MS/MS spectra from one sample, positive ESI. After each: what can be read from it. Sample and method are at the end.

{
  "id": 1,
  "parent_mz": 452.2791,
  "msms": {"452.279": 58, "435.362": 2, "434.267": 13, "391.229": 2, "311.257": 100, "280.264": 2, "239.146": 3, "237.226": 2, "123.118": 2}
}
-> Tentatively the lipid LPE 16:1 (C21H42NO7P, [M+H]+). Estimated probability 0.55. Observed at 1.2 min.
Fragment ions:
311.257: C19H35O3+ (C2H8NO4P lost)
434.267: C21H41NO6P+ (H2O lost)
452.279: precursor

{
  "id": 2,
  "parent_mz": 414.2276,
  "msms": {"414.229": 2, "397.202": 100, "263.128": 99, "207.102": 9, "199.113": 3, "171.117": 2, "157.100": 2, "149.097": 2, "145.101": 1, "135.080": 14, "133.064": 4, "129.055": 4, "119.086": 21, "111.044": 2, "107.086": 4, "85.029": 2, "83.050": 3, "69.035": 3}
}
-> C24H32NO5+; most likely C24H28O5 as [M+NH4]+. No structure assigned. Estimated probability 0.86. Observed at 1.2 min.
Fragment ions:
119.086: C9H11+
129.055: C6H9O3+
135.080: C9H11O+
207.102: C12H15O3+
263.128: C15H19O4+ (C9H13NO lost)
397.202: C24H29O5+ (NH3 lost)
414.229: precursor

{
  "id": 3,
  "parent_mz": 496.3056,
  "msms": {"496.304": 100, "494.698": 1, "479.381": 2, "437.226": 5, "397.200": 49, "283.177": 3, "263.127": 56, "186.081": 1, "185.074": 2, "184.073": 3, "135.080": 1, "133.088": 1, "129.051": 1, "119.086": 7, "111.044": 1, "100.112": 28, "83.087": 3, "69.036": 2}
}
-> By mass alone: 119.086 C9H11+, 100.112 C6H14N+. Observed at 1.1 min.

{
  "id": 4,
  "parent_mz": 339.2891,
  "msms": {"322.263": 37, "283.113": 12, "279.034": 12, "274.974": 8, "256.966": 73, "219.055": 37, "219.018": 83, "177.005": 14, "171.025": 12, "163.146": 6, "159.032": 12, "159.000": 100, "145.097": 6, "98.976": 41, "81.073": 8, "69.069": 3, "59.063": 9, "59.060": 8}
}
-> Mass differences fit NH3 to 322.263. By mass alone: 59.060 C2H7N2+. Observed at 1.2 min.

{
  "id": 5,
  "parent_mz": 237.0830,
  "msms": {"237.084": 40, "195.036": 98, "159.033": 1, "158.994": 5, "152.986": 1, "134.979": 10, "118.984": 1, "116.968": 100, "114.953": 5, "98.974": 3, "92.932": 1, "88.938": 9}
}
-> Reads as calcium adduct ion (CaC8H21O3S+). Estimated probability 0.93. Observed at 1.2 min.

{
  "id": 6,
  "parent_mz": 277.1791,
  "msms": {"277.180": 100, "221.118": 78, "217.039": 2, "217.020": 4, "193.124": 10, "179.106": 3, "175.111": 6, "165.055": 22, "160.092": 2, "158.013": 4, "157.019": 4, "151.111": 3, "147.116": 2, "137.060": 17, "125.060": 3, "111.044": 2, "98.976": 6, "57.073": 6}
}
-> C17H25O3+; most likely C17H24O3 as [M+H]+. No structure assigned. Estimated probability 0.86. Observed at 0.8 min.
Fragment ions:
125.060: C7H9O2+ (C10H16O lost)
137.060: C8H9O2+ (C9H16O lost)
165.055: C9H9O3+ (C8H16 lost)
193.124: C12H17O2+ (C5H8O lost)
221.118: C13H17O3+ (C4H8 lost)
277.180: precursor

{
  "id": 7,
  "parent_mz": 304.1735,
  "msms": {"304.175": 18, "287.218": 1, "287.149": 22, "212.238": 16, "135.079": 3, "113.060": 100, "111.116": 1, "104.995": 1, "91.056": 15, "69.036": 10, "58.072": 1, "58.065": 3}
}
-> Tentatively C=C(C)C(=O)OCCOCCOCCOC(=O)C(=C)C or a related isomer (C14H22O6, [M+NH4]+). Likely class: Carboxylic acids and derivatives. Estimated probability 0.52. Observed at 1.2 min.
Ranked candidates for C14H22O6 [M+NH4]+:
C=C(C)C(=O)OCCOCCOCCOC(=O)C(=C)C (0.46)
other (0.54)
Fragment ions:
91.056: C7H7+
113.060: C6H9O2+ (C8H17NO4 lost)
287.149: C14H23O6+ (NH3 lost)
304.175: precursor

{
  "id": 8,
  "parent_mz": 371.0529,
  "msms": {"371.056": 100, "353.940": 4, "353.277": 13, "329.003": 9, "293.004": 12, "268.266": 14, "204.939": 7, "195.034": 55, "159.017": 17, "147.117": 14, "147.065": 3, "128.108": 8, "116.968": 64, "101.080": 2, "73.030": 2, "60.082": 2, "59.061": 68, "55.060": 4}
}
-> By mass alone: 147.117 C11H15+, 59.061 C2H7N2+. Observed at 1.3 min.

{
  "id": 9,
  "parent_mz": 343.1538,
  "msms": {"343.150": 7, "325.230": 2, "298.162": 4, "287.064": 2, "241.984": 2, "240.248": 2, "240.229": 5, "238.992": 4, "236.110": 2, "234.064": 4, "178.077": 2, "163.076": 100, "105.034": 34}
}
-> [M+H]+ of C20H22O5; best candidate, uncertain: Di(propylene glycol) dibenzoate, CC(COCC(C)OC(=O)c1ccccc1)OC(=O)c1ccccc1. Estimated probability 0.67. Observed at 1.0 min.
Ranked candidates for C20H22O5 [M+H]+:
Di(propylene glycol) dibenzoate, CC(COCC(C)OC(=O)c1ccccc1)OC(=O)c1ccccc1 (0.67)
2-(2-benzoyloxypropoxy)propyl benzoate, CC(COC(=O)c1ccccc1)OCC(C)OC(=O)c1ccccc1 (0.09)
3-(3-benzoyloxypropoxy)propyl benzoate, O=C(OCCCOCCCOC(=O)c1ccccc1)c1ccccc1 (0.08)
2-(1-benzoyloxypropan-2-yloxy)propyl benzoate, CC(COC(=O)c1ccccc1)OC(C)COC(=O)c1ccccc1 (0.08)
other (0.08)
Fragment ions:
105.034: C7H5O+
163.076: C10H11O2+ (C10H12O3 lost)

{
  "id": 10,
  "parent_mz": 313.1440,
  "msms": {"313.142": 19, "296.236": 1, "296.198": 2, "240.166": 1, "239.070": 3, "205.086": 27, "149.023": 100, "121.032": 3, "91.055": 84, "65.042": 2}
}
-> Likely Benzyl butyl phthalate, CCCCOC(=O)c1ccccc1C(=O)OCc1ccccc1 or a close isomer (C19H20O4, [M+H]+). Estimated probability 0.81. Observed at 1.1 min.
Ranked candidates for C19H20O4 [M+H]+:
Benzyl butyl phthalate, CCCCOC(=O)c1ccccc1C(=O)OCc1ccccc1 (0.45)
other (0.55)
Fragment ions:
91.055: C7H7+
149.023: C8H5O3+ (C11H16O lost)
205.086: C12H13O3+ (C7H8O lost)
313.142: precursor

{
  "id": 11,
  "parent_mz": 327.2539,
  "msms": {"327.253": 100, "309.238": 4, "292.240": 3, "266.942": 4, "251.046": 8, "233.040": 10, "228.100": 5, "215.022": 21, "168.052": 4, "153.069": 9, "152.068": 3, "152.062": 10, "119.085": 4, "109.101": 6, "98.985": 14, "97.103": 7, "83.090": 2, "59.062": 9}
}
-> By mass alone: 109.101 C8H13+. Observed at 1.1 min.

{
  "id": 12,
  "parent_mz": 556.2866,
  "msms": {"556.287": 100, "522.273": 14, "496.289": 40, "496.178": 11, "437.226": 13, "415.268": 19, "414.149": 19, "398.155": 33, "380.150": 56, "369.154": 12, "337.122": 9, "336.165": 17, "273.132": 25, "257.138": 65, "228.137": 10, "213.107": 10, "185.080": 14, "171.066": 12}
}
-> Mass differences fit C2H8NO4P to 415.268. Observed at 1.2 min.

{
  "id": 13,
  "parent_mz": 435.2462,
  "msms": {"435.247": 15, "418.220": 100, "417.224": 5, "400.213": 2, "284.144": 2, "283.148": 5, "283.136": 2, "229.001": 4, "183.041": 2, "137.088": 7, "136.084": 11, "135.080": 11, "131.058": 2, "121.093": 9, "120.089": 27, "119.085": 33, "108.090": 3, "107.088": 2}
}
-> Ranked ion formulas (unconfirmed): C21H36N2NaO6+ (score 0.10, explains 76%). Observed at 0.6 min.

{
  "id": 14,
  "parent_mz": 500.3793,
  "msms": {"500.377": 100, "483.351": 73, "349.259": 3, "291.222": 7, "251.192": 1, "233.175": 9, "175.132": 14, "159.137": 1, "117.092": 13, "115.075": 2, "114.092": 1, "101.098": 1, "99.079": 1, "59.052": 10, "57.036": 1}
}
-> Tentatively PPG (8), CC(O)COC(C)COC(C)COC(C)COC(C)COC(C)COC(C)COC(C)CO or a related isomer (C24H50O9, [M+NH4]+). Likely class: Organooxygen compounds. Estimated probability 0.68. Observed at 0.6 min.
Ranked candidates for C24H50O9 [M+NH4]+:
PPG (8), CC(O)COC(C)COC(C)COC(C)COC(C)COC(C)COC(C)COC(C)CO (0.20)
CC(O)COC(C)COC(C)COC(C)COCC(C)OCC(C)OCC(C)OCC(C)O (0.07)
OCCCOCCCOCCCOCCCOCCCOCCCOCCCOCCCO (0.06)
other (0.67)
Fragment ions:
117.092: C6H13O2+
175.132: C9H19O3+
233.175: C12H25O4+
483.351: C24H51O9+ (NH3 lost)
500.377: precursor

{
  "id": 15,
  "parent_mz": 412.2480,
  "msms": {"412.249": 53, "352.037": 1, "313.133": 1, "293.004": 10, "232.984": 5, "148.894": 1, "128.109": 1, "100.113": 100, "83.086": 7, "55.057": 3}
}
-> Ranked ion formulas (unconfirmed): C25H34NO4+ (score 0.54, explains 56%). If right, neutral C25H33NO4, [M+H]+. Assuming C25H34NO4+: fragments: 100.113 C6H14N+, 83.086 C6H11+. Observed at 1.1 min.

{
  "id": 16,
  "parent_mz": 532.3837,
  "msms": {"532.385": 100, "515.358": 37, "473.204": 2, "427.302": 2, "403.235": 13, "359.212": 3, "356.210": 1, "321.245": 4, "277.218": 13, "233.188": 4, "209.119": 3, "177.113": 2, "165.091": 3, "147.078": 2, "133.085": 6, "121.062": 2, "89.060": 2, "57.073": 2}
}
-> [M+NH4]+ of C28H50O8, probably CC(C)(C)CC(C)(C)c1ccc(OCCOCCOCCOCCOCCOCCOCCO)cc1. Likely class: Benzene and substituted derivatives. Estimated probability 0.73. Observed at 1.2 min.
Ranked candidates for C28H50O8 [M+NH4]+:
CC(C)(C)CC(C)(C)c1ccc(OCCOCCOCCOCCOCCOCCOCCO)cc1 (0.73)
CCCCCC(C)(C)c1ccc(OCCOCCOCCOCCOCCOCCOCCO)cc1 (0.03)
other (0.24)
Fragment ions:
165.091: C10H13O2+
209.119: C12H17O3+
277.218: C18H29O2+ from *CCOCCOc1ccc(C(C)(C)CC(C)(C)C)cc1
403.235: C20H35O8+ from *c1ccc(OCCOCCOCCOCCOCCOCCOCCO)cc1
515.358: C28H51O8+ (NH3 lost)
532.385: precursor

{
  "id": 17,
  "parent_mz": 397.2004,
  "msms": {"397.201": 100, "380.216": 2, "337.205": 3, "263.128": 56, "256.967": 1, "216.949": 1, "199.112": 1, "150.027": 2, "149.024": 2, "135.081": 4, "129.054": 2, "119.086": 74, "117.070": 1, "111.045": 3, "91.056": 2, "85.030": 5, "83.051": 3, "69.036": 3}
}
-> Ion formula C24H29O5+; adduct and structure open. Estimated probability 0.94. Observed at 1.1 min.
Ranked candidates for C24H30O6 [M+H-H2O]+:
Dimethyldibenzylidene sorbitol, Cc1ccc(C2OC3COC(c4ccc(C)c(C)c4)OC3C(C(O)CO)O2)cc1C (0.21)
Cc1ccc(C)c(C2OC3COC(c4cc(C)ccc4C)OC3C(C(O)CO)O2)c1 (0.04)
other (0.75)
Fragment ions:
85.030: C4H5O2+
119.086: C9H11+
135.081: C9H11O+
263.128: C15H19O4+ (C9H10O lost)
397.201: precursor

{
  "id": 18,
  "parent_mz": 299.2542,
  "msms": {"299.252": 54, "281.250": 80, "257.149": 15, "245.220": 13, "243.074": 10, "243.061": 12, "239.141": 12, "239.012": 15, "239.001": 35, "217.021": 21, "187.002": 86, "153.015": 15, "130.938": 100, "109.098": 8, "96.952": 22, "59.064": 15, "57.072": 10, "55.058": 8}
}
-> Unassigned. Observed at 1.0 min.

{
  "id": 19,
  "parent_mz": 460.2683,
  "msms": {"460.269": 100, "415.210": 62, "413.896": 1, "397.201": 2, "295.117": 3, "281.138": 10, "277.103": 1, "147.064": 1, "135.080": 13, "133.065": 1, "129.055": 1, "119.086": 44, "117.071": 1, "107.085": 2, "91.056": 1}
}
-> Ion formula probably C26H38NO6+. Estimated probability 0.59. Observed at 0.6 min.
Fragment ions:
119.086: C9H11+
135.080: C9H11O+
281.138: C15H21O5+ (C11H17NO lost)
295.117: C15H19O6+ (C11H19N lost)
415.210: C24H31O6+ (C2H7N lost)
460.269: precursor

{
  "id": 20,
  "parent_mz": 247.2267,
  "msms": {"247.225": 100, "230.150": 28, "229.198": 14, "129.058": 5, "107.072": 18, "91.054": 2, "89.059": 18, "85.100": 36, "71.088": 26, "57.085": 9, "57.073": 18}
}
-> By mass alone: 89.059 C4H9O2+, 85.100 C6H13+. Observed at 1.2 min.

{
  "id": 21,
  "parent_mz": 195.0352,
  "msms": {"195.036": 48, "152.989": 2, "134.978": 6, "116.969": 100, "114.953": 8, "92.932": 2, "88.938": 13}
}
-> Likely inorganic or metal-containing ion. Estimated probability 0.80. Observed at 1.1 min.

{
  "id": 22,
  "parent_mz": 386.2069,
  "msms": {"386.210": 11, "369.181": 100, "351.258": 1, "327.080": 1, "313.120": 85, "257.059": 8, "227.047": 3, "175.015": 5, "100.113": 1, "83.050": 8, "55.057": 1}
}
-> Ion formula probably C19H33NO5P+. Estimated probability 0.57. Observed at 0.8 min.
Fragment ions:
83.050: C5H7O+
175.015: C6H8O4P+
257.059: C11H14O5P+ (C8H19N lost)
313.120: C15H22O5P+ (C4H11N lost)
369.181: C19H30O5P+ (NH3 lost)
386.210: precursor

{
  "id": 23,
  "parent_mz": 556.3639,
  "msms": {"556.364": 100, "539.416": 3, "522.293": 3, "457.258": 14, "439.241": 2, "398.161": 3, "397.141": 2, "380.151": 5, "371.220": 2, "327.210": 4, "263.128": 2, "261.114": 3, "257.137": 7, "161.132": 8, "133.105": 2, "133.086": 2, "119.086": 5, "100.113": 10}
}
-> By mass alone: 119.086 C9H11+, 100.113 C6H14N+. Observed at 1.0 min.

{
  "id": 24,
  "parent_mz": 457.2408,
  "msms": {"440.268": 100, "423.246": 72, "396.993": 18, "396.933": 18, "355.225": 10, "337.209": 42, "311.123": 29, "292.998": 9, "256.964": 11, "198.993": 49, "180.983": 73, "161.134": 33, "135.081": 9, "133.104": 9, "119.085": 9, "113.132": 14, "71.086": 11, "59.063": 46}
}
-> By mass alone: 113.132 C8H17+, 71.086 C5H11+. Observed at 1.0 min.

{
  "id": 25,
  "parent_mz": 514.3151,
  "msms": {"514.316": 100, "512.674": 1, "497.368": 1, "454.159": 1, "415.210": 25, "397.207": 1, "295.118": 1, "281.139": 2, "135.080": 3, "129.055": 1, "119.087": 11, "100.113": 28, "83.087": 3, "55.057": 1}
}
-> By mass alone: 119.087 C9H11+, 100.113 C6H14N+. Observed at 0.9 min.

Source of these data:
Organism or sample type: Mus musculus
Sample metadata: treatment: control diet; strain: BTBR; material: sciatic nerve; genotype: wild type; time: 36 weeks of age; method: QTOF positive mode
Title: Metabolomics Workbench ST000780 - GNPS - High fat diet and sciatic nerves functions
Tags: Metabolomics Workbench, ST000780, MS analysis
